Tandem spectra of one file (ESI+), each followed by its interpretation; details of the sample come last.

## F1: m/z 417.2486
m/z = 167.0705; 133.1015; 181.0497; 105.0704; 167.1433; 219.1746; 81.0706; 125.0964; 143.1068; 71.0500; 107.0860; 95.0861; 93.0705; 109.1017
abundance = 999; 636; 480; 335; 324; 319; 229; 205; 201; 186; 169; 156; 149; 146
annotation = C9H11O3+; C10H13+; C9H9O4+; C8H9+; C11H19O+; C15H23O+; C6H9+; C8H13O+; C8H15O2+; C4H7O+; C8H11+; C7H11+; C7H9+; C8H13+
Interpretation: Likely formula C21H36O8 ([M+H]+, ion C21H37O8+). (p = 0.84). Energy setting: 27.5.

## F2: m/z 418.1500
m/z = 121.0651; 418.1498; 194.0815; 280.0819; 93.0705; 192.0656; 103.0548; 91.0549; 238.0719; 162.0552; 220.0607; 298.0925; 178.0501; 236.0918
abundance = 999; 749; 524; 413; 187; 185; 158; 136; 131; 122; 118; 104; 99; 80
annotation = C8H9O+; precursor; C10H12NO3+; C13H14NO6+; C7H9+; C10H10NO3+; C8H7+; C7H7+; C11H12NO5+; C9H8NO2+; C11H10NO4+; C13H16NO7+; C9H8NO3+; C12H14NO4+
Interpretation: Likely formula C21H23NO8 ([M+H]+, ion C21H24NO8+). (p = 0.84). Energy setting: 27.5.

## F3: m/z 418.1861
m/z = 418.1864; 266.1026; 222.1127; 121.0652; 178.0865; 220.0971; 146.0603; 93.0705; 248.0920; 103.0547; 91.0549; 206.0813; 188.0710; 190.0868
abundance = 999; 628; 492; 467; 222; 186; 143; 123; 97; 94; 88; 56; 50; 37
annotation = precursor; C13H16NO5+; C12H16NO3+; C8H9O+; C10H12NO2+; C12H14NO3+; C9H8NO+; C7H9+; C13H14NO4+; C8H7+; C7H7+; C11H12NO3+; C11H10NO2+; C11H12NO2+
Interpretation: Ion formula probably C22H28NO7+. (p = 0.73). Energy setting: 27.5.

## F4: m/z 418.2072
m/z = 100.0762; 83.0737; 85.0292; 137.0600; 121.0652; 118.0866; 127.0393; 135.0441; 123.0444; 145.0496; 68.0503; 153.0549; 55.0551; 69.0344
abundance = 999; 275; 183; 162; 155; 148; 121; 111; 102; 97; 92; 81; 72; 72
annotation = C5H10NO+; -; C4H5O2+; C8H9O2+; C8H9O+; C5H12NO2+; C6H7O3+; C8H7O2+; C7H7O2+; C6H9O4+; C4H6N+; C8H9O3+; C4H7+; C4H5O+
Interpretation: Ion formula probably C19H32NO9+. (p = 0.59). Energy setting: 27.5.

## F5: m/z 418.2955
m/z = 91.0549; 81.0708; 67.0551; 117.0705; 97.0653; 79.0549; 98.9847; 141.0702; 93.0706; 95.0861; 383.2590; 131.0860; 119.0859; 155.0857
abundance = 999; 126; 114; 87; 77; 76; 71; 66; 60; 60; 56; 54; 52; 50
annotation = C7H7+; C6H9+; C5H7+; C9H9+; C6H9O+; C6H7+; -; C11H9+; C7H9+; C7H11+; C25H35O3+ (loss of H2O + NH3); C10H11+; C9H11+; C12H11+
Interpretation: Likely formula C25H36O4 ([M+NH4]+, ion C25H40NO4+). (p = 0.87). Energy setting: 27.5.

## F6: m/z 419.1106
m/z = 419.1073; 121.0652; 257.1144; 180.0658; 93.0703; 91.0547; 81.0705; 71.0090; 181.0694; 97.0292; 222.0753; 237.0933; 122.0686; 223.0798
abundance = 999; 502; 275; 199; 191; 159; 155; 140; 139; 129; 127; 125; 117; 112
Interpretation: Low-mass fragments fit 121.0652 C8H9O+, 97.0292 C5H5O2+, 93.0703 C7H9+, 91.0547 C7H7+, 81.0705 C6H9+. Often a marker: 91.0547 (benzyl or tropylium); isomers are possible. Energy setting: 27.5.

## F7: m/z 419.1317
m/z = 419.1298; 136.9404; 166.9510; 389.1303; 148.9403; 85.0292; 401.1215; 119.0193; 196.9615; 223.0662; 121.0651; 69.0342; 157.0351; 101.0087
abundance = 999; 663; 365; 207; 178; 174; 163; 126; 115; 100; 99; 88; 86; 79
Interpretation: Ion formula probably C19H24NaO9+. Some main peaks are unassigned, so the spectrum may be mixed. Energy setting: 27.5.

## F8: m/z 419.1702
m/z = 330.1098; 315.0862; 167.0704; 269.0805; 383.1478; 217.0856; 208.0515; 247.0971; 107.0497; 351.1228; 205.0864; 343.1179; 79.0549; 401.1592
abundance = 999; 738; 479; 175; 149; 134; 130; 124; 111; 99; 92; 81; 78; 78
annotation = C18H18O6+•; C17H15O6+; C9H11O3+; -; -; C13H13O3+; C14H8O2+•; C14H15O4+; C7H7O+; C21H19O5+ (loss of CH8O3); C12H13O3+; C19H19O6+ (loss of C3H8O2); C6H7+; C22H25O7+ (loss of H2O)
Interpretation: Tentatively syringaresinol, COc1cc(C2OCC3C(c4cc(OC)c(O)c(OC)c4)OCC23)cc(OC)c1O (C22H26O8, [M+H]+). (p = 0.64). Energy setting: 27.5.
Structure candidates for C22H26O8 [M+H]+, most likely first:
  syringaresinol, COc1cc(C2OCC3C(c4cc(OC)c(O)c(OC)c4)OCC23)cc(OC)c1O, p=64%
  none of these, p=36%

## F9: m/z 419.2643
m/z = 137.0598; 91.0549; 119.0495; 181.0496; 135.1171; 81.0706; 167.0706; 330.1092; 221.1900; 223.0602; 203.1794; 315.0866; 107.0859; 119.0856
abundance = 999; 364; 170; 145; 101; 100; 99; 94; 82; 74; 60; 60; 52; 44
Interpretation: Tentative formulas, best first: C21H39O8+, score 0.83. Top candidate: [M+H]+ of C21H38O8. Under C21H39O8+: fragment formulas: 223.0602 C11H11O5+, 221.1900 C15H25O+, 203.1794 C15H23+, 181.0496 C9H9O4+, 167.0706 C9H11O3+, 137.0598 C8H9O2+, 135.1171 C10H15+, 119.0856 C9H11+, 119.0495 C8H7O+, 107.0859 C8H11+, 91.0549 C7H7+, 81.0706 C6H9+. Energy setting: 27.5.

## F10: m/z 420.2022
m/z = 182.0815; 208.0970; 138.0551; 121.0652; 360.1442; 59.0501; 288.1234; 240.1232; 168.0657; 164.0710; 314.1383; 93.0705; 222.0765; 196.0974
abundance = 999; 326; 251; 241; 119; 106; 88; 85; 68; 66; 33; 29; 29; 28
annotation = C9H12NO3+; C11H14NO3+; C7H8NO2+; C8H9O+; C19H22NO6+ (loss of C3H8O); C3H7O+; C16H18NO4+; C12H18NO4+; C8H10NO3+; C9H10NO2+; -; -; -; -
Interpretation: Ion formula probably C22H30NO7+. (p = 0.85). Energy setting: 27.5.

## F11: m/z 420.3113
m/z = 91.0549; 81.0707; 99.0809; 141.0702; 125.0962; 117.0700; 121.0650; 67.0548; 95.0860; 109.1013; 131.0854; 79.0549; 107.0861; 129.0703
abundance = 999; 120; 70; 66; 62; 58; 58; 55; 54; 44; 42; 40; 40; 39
annotation = C7H7+; C6H9+; C6H11O+; C11H9+; C8H13O+; C9H9+; C8H9O+; C5H7+; C7H11+; C8H13+; C10H11+; C6H7+; C8H11+; -
Interpretation: Likely formula C25H38O4 ([M+NH4]+, ion C25H42NO4+). (p = 0.84). Energy setting: 27.5.

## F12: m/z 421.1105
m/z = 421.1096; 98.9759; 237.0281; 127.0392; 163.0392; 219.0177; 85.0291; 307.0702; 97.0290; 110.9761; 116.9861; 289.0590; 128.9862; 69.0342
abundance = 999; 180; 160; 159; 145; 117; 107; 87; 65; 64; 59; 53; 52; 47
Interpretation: Low-mass fragments fit 127.0392 C6H7O3+, 97.0290 C5H5O2+, 85.0291 C4H5O2+, 69.0342 C4H5O+. Energy setting: 27.5.

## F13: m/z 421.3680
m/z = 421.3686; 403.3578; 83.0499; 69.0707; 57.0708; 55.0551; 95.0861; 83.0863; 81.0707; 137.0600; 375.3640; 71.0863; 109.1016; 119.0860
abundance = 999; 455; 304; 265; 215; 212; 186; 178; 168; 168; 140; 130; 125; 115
annotation = precursor; C27H47O2+ (loss of H2O); C5H7O+; C5H9+; C4H9+; C4H7+; C7H11+; C6H11+; C6H9+; C8H9O2+; C26H47O+ (loss of CH2O2); C5H11+; C8H13+; C9H11+
Interpretation: Likely formula C27H48O3 ([M+H]+, ion C27H49O3+). (p = 0.71). Energy setting: 27.5.

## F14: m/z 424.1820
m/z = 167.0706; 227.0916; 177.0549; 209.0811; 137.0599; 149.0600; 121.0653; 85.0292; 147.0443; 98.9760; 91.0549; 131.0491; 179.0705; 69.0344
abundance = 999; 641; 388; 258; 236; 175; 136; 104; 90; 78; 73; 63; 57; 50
annotation = C9H11O3+; C11H15O5+; C10H9O3+; C11H13O4+; C8H9O2+; C9H9O2+; C8H9O+; C4H5O2+; C9H7O2+; -; C7H7+; C9H7O+; C10H11O3+; C4H5O+
Interpretation: Tentatively COc1cc(C(O)C(CO)OC2OC(CO)C(O)C(O)C2O)cc(OC)c1O or a related isomer (C17H26O11, [M+NH4]+). (p = 0.51). Energy setting: 27.5.
Structure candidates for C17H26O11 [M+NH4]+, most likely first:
  COc1cc(C(O)C(O)CO)cc(OC)c1OC1OC(CO)C(O)C(O)C1O, p=15%
  COc1cc(C(O)C(CO)OC2OC(CO)C(O)C(O)C2O)cc(OC)c1O, p=13%
  COc1cc(C(OC2OC(CO)C(O)C(O)C2O)C(O)CO)cc(OC)c1O, p=12%
  COc1cc(C(O)C(O)COC2OC(CO)C(O)C(O)C2O)cc(OC)c1O, p=3%
  none of these, p=57%

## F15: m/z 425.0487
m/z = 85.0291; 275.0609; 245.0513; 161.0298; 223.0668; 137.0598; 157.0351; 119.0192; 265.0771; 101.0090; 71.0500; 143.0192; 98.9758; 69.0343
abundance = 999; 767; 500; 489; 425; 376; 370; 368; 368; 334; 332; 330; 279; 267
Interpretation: Low-mass fragments fit 85.0291 C4H5O2+. Energy setting: 27.5.

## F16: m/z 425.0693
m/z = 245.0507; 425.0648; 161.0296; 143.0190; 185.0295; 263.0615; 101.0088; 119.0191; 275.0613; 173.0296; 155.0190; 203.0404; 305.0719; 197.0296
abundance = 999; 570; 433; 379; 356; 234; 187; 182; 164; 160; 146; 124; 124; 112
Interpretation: No confident match or formula. Energy setting: 27.5.

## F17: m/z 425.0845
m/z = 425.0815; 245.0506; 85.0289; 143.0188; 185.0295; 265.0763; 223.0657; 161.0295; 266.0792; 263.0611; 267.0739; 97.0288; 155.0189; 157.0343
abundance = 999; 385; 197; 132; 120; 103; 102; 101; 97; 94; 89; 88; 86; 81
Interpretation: Low-mass fragments fit 97.0288 C5H5O2+, 85.0289 C4H5O2+. Energy setting: 27.5.

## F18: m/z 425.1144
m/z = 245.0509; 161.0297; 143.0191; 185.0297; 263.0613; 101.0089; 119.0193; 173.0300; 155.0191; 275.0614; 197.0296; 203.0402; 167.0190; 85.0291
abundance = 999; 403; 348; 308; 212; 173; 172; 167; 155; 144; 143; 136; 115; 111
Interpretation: Precursor loses C6H10O5 to 263.0613, C6H12O6 to 245.0509, C12H20O10 to 101.0089. Low-mass fragments fit 85.0291 C4H5O2+. Tentative formulas, best first: C20H22N2NaO5S+, score 0.11. Energy setting: 27.5.

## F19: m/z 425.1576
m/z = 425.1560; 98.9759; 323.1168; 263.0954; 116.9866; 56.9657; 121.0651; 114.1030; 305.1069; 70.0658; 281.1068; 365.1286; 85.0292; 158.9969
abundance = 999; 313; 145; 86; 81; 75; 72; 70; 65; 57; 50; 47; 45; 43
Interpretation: Low-mass fragments fit 121.0651 C8H9O+, 114.1030 C5H12N3+, 70.0658 C4H8N+. Often a marker: 70.0658 (proline immonium); isomers are possible. Energy setting: 27.5.

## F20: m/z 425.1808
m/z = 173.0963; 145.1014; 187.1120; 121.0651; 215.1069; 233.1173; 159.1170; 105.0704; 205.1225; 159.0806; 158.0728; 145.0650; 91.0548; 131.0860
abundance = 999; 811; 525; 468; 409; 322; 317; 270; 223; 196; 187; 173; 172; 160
annotation = C12H13O+; C11H13+; C13H15O+; C8H9O+; C14H15O2+; C14H17O3+; C12H15+; C8H9+; C13H17O2+; C11H11O+; C11H10O+•; C10H9O+; C7H7+; C10H11+
Interpretation: Likely formula C21H28O9 ([M+H]+, ion C21H29O9+). (p = 0.89). Energy setting: 27.5.

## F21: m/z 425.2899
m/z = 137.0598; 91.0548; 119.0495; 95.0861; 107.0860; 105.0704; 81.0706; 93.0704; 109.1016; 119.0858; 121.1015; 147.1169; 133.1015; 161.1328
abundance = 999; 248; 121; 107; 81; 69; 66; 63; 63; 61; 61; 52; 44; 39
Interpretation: Tentative formulas, best first: C24H41O6+, score 0.90. Under C24H41O6+: assigned ions: 147.1169 C11H15+, 137.0598 C8H9O2+, 133.1015 C10H13+, 121.1015 C9H13+, 119.0858 C9H11+, 119.0495 C8H7O+, 109.1016 C8H13+, 107.0860 C8H11+, 105.0704 C8H9+, 95.0861 C7H11+, 93.0704 C7H9+, 91.0548 C7H7+, 81.0706 C6H9+. Energy setting: 27.5.

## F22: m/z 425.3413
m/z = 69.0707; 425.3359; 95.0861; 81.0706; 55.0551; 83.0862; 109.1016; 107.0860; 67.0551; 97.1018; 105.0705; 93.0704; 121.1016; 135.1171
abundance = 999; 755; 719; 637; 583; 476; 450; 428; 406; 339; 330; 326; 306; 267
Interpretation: Low-mass fragments fit 135.1171 C10H15+, 121.1016 C9H13+, 109.1016 C8H13+, 107.0860 C8H11+, 105.0705 C8H9+, 97.1018 C7H13+, 95.0861 C7H11+, 93.0704 C7H9+, 83.0862 C6H11+, 81.0706 C6H9+. Energy setting: 27.5.

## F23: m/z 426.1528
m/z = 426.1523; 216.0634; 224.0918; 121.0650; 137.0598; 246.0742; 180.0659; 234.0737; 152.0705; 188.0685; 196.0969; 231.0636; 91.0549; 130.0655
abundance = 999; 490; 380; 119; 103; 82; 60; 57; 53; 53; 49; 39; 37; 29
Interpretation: Low-mass fragments fit 152.0705 C8H10NO2+, 130.0655 C9H8N+, 121.0650 C8H9O+, 91.0549 C7H7+. Tentative formulas, best first: C21H25NNaO7+, score 0.30. Energy setting: 27.5.

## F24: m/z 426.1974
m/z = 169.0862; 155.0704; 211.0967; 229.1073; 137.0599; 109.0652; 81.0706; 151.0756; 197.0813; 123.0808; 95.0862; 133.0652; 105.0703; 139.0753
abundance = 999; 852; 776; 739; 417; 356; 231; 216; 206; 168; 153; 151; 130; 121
annotation = C9H13O3+; C8H11O3+; C11H15O4+; C11H17O5+; C8H9O2+; C7H9O+; C6H9+; C9H11O2+; C10H13O4+; C8H11O+; C7H11+; C9H9O+; C8H9+; C8H11O2+
Interpretation: Likely formula C17H28O11 ([M+NH4]+, ion C17H32NO11+). (p = 0.88). Energy setting: 27.5.

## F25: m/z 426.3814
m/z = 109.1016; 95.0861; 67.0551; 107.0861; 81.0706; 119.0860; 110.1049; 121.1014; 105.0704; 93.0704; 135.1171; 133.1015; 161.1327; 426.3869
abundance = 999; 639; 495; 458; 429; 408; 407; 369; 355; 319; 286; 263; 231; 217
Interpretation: Low-mass fragments fit 161.1327 C12H17+, 135.1171 C10H15+, 133.1015 C10H13+, 121.1014 C9H13+, 119.0860 C9H11+, 109.1016 C8H13+, 107.0861 C8H11+, 105.0704 C8H9+, 95.0861 C7H11+, 93.0704 C7H9+, 81.0706 C6H9+. Energy setting: 27.5.

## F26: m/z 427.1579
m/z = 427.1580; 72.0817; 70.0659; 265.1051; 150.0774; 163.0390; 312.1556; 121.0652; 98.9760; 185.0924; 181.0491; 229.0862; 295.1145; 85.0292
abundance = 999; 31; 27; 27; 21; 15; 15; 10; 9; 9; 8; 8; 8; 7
annotation = precursor; C4H10N+; C4H8N+; C10H13N6O3+; -; C9H7O3+; C14H22N3O5+; C8H9O+; -; C8H13N2O3+; C9H9O4+; -; C10H19N2O8+; C4H5O2+
Interpretation: Ion formula probably C16H23N6O8+. This spectrum alone may not be enough to confirm it. (p = 0.53). Energy setting: 27.5.
Structure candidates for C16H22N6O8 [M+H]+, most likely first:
  CC(O)C(NC(=O)N(C)c1ncnc2c1ncn2C1OC(CO)C(O)C1O)C(=O)O, p=23%
  none of these, p=77%

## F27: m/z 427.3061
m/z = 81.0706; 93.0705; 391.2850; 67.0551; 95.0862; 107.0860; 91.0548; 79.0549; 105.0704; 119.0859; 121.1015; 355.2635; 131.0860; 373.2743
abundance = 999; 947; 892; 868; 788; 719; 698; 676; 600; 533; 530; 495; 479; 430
annotation = C6H9+; C7H9+; C24H39O4+ (loss of 2 H2O); C5H7+; C7H11+; C8H11+; C7H7+; C6H7+; C8H9+; C9H11+; C9H13+; C24H35O2+ (loss of H8O4); C10H11+; C24H37O3+ (loss of 3 H2O)
Interpretation: Likely formula C24H42O6 ([M+H]+, ion C24H43O6+). (p = 0.81). Energy setting: 27.5.

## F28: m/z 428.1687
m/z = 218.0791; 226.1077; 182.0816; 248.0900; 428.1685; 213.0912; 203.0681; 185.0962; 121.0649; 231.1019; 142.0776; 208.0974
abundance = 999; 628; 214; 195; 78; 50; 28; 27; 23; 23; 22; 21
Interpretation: Tentative formulas, best first: C16H31NO10P+, score 0.35; C21H27NNaO7+, score 0.27. Energy setting: 27.5.

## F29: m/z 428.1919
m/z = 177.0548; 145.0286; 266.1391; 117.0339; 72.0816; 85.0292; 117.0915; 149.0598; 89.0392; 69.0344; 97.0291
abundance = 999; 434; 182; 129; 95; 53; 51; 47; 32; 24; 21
annotation = C10H9O3+; C9H5O2+; C14H20NO4+; C8H5O+; C4H10N+; C4H5O2+; C6H13O2+; C9H9O2+; -; -; -
Interpretation: Likely formula C20H29NO9 ([M+H]+, ion C20H30NO9+). (p = 0.85). Energy setting: 27.5.

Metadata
Study organism: Osmanthus fragrans
Mass spectrometer: Q Exactive
Project: Reference metabolome of Osmanthus fragrans, several tissues, redundant spectra removed
